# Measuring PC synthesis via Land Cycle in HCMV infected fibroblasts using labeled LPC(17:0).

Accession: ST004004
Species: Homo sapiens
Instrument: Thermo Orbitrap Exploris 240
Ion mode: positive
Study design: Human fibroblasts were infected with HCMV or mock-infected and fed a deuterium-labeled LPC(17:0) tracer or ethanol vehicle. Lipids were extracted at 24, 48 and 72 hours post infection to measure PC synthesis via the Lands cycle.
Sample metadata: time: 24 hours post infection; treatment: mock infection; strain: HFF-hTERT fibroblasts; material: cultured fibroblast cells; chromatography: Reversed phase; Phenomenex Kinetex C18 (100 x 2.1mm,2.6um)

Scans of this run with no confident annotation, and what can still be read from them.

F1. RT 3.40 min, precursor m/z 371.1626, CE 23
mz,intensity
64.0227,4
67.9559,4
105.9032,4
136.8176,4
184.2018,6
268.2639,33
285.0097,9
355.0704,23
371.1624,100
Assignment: Likely siloxane background ion. The spectrum may be mixed.

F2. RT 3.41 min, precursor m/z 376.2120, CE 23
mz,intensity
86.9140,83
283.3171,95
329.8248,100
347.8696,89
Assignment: Ion formula probably C21H30NO5+. This ion alone may not settle the call. Some main peaks are unassigned, so the spectrum may be mixed.

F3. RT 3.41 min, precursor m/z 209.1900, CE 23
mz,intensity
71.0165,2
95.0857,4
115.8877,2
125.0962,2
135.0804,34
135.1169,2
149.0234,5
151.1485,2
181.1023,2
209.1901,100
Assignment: Ion formula probably C14H25O+. This scan alone may not settle the call.
